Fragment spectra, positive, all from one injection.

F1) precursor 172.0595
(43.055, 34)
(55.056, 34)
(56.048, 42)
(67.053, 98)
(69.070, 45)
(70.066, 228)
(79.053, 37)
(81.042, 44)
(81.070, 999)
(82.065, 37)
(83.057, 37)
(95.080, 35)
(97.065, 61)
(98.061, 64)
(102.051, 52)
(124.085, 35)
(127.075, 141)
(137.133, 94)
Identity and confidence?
Ion formula probably C7H10NO4+. Confidence 0.57. tR 6.9 min.
Fragment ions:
  98.061 C5H8NO+ loss of C2H2O3
  97.065 C6H9O+ loss of CHNO3
  81.070 C6H9+ loss of CHNO4
  70.066 C4H8N+
  69.070 C5H9+
  67.053 C5H7+
  56.048 C3H6N+

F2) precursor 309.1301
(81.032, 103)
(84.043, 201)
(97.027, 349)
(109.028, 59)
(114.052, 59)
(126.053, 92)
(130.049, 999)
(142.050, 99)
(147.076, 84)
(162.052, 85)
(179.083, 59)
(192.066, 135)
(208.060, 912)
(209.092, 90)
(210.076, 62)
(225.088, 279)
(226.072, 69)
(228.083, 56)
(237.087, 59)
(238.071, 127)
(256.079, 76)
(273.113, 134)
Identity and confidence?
[M+H]+ of C11H20N2O8; a weak lead is NC(=O)CCC(NCC(=O)C(O)C(O)C(O)CO)C(=O)O or something close to it. Likely class: Carboxylic acids and derivatives. Confidence 0.52. tR 6.9 min.
Fragment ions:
  256.079 C11H14NO6+ loss of 2 H2O + NH3
  238.071 C11H12NO5+ loss of H9NO3
  237.087 C11H13N2O4+ loss of H8O4
  228.083 C10H14NO5+ loss of CH7NO3
  226.072 C10H12NO5+ loss of CH9NO3
  225.088 C10H13N2O4+ loss of CH8O4
  210.076 C10H12NO4+ loss of CH9NO4
  209.092 C10H13N2O3+
  208.060 C10H10NO4+
  192.066 C10H10NO3+
  162.052 C9H8NO2+
  147.076 C5H11N2O3+
  142.050 C6H8NO3+
  130.049 C5H8NO3+
  126.053 C6H8NO2+
  109.028 C6H5O2+
  97.027 C5H5O2+
  84.043 C4H6NO+
  81.032 C5H5O+
Possible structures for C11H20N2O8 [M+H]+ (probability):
  NC(=O)CCC(NCC(=O)C(O)C(O)C(O)CO)C(=O)O: 0.35
  NC(=O)CCC(NC(C=O)C(O)C(O)C(O)CO)C(=O)O (in silico): 0.03
  something else: 0.62

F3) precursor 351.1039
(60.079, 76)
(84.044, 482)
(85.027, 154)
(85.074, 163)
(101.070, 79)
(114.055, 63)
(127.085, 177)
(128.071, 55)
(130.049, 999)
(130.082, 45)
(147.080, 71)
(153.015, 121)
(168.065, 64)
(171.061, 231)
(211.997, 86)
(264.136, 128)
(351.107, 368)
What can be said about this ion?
By mass alone: 114.055 C5H8NO2+, 101.070 C4H9N2O+, 85.074 C4H9N2+, 60.079 C3H10N+. No formula scored well. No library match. tR 6.9 min.

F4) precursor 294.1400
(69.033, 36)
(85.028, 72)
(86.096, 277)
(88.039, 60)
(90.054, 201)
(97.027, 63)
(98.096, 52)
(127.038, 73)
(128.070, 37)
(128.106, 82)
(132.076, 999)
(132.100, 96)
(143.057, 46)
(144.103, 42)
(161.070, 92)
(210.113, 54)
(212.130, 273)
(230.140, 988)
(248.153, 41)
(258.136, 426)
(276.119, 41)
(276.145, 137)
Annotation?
By mass alone: 98.096 C6H12N+, 90.054 C3H8NO2+, 88.039 C3H6NO2+, 86.096 C5H12N+. Possible markers: 86.096 (leucine or isoleucine immonium). No formula scored well. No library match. tR 6.9 min.

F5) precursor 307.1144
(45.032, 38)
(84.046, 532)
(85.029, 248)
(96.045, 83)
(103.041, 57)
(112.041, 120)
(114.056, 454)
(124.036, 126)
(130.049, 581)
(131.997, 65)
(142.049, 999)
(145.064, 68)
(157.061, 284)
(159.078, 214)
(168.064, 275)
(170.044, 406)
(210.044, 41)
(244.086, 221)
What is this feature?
By mass alone: 114.056 C5H8NO2+, 85.029 C4H5O2+. No formula scored well. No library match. tR 6.8 min.

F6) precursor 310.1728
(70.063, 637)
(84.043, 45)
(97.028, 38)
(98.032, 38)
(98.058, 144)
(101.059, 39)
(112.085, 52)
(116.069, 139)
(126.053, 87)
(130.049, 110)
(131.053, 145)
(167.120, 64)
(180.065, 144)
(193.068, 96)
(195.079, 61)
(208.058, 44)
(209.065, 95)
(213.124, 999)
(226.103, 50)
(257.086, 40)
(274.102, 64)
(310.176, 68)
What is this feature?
Ion formula probably C15H24N3O4+. Confidence 0.58. tR 6.9 min.
Fragment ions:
  310.176 C15H24N3O4+ precursor
  213.124 C10H17N2O3+ loss of C5H7NO
  208.058 C10H10NO4+
  195.079 C14H11O+
  180.065 C9H10NO3+
  130.049 C5H8NO3+
  126.053 C6H8NO2+
  116.069 C5H10NO2+
  112.085 C5H10N3+
  98.058 C5H8NO+
  84.043 C4H6NO+
  70.063 C4H8N+
Possible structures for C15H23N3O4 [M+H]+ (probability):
  Pro-Pro-Pro, O=C(O)C1CCCN1C(=O)C1CCCN1C(=O)C1CCCN1: 0.39
  something else: 0.61

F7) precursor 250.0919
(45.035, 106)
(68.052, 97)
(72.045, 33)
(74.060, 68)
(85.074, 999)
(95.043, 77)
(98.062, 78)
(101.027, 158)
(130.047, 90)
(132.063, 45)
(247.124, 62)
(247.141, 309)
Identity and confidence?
By mass alone: 85.074 C4H9N2+, 74.060 C3H8NO+, 45.035 C2H5O+. No formula scored well. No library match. tR 6.9 min.

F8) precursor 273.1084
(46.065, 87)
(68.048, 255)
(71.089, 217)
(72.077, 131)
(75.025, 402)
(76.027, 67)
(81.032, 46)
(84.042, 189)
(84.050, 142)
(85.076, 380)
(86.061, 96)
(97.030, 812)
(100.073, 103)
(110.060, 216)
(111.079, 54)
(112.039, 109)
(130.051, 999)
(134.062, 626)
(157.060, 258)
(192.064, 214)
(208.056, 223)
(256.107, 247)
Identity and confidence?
By mass alone: 112.039 C5H6NO2+, 86.061 C4H8NO+, 85.076 C4H9N2+, 46.065 C2H8N+. No formula scored well. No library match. tR 6.9 min.

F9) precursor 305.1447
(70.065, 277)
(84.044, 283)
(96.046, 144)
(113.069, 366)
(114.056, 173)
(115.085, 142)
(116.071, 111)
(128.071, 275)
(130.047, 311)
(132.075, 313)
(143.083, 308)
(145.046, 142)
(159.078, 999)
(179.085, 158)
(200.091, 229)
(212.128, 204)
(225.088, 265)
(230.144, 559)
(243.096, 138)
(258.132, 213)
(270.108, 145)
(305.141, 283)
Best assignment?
Ion formula probably C11H21N4O6+. Confidence 0.69. tR 6.9 min.
Fragment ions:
  305.141 C11H21N4O6+ precursor
  270.108 C11H16N3O5+ loss of H2O + NH3
  243.096 C10H15N2O5+ loss of CH6N2O
  200.091 C9H14NO4+
  132.075 C4H10N3O2+
  128.071 C6H10NO2+
  116.071 C5H10NO2+
  115.085 C5H11N2O+
  114.056 C5H8NO2+
  113.069 C5H9N2O+
  84.044 C4H6NO+
  70.065 C4H8N+

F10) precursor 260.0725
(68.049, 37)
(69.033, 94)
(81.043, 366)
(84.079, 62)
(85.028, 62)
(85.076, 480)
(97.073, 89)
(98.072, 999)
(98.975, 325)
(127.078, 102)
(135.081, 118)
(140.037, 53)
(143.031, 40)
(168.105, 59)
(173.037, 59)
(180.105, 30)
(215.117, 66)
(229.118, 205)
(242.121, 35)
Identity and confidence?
By mass alone: 85.076 C4H9N2+, 84.079 C5H10N+. No formula scored well. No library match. tR 6.9 min.

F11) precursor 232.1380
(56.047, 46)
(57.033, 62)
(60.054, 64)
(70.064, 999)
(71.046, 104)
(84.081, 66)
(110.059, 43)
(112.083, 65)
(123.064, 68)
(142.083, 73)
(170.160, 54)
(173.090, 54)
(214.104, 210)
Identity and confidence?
[M+H]+ of C8H17N5O3; a weak lead is Arginylglycine, N=C(N)NCCCC(N)C(=O)NCC(=O)O or something close to it. Likely class: Carboxylic acids and derivatives. Confidence 0.57. tR 6.9 min.
Fragment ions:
  173.090 C7H13N2O3+ loss of CH5N3
  123.064 C5H7N4+
  110.059 C6H8NO+
  84.081 C5H10N+
  70.064 C4H8N+
  57.033 C3H5O+
Possible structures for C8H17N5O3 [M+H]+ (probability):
  Arginylglycine, N=C(N)NCCCC(N)C(=O)NCC(=O)O: 0.57
  something else: 0.43

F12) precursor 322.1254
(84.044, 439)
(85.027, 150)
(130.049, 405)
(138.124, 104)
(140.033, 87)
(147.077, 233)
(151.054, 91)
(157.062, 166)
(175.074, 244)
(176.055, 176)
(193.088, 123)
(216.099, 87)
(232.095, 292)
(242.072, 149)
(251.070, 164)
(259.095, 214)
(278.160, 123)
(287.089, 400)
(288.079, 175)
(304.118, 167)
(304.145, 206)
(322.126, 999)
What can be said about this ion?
Neutral losses: H2O + NH3 to 287.089. Candidate ion formulas, none certain: C16H20NO6+ (73% of fragment height); C8H26N3O6P2+ (82% of fragment height). If right, neutral C16H19NO6, [M+H]+. Assuming C16H20NO6+: main product ions: 304.118 C16H18NO5+, 287.089 C16H15O5+, 259.095 C15H15O4+, 251.070 C16H11O3+, 232.095 C13H14NO3+, 216.099 C13H14NO2+, 176.055 C6H10NO5+, 175.074 C11H11O2+, 157.062 C11H9O+, 151.054 C12H7+, 140.033 C6H6NO3+, 130.049 C5H8NO3+, 85.027 C4H5O2+, 84.044 C4H6NO+. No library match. tR 6.9 min.

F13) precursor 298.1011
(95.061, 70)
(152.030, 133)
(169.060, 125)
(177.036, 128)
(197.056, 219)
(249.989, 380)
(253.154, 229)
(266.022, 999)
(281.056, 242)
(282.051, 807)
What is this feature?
Ion formula C10H17N3NaO6+; adduct and structure open. Another ion of the same compound would help confirm this. Much of the strong signal is not assigned to this ion. tR 6.9 min.

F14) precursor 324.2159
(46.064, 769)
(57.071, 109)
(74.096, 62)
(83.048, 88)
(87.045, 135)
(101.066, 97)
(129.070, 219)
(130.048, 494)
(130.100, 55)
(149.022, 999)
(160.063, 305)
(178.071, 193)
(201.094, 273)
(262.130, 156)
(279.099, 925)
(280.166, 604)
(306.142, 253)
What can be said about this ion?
By mass alone: 74.096 C4H12N+, 57.071 C4H9+, 46.064 C2H8N+. No formula scored well. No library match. tR 6.9 min.

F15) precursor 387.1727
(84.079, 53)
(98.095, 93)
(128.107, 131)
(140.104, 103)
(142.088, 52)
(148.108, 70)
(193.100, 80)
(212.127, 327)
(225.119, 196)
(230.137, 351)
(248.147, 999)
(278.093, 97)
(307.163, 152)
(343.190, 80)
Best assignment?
Neutral losses: C6H10O5 to 225.119. By mass alone: 98.095 C6H12N+, 84.079 C5H10N+. No formula scored well. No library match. tR 6.9 min.

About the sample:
Study design: Metabolites in vinegar were profiled by UPLC-QTOF-MS.
Preparation in this study: UPLC-QTOF-MS of vinegar, positive mode.
Method: positive mode UPLC-QTOF
Run type: pooled QC
Project: Analysis of metabolites in vinegar using UPLC-Qtof-MS
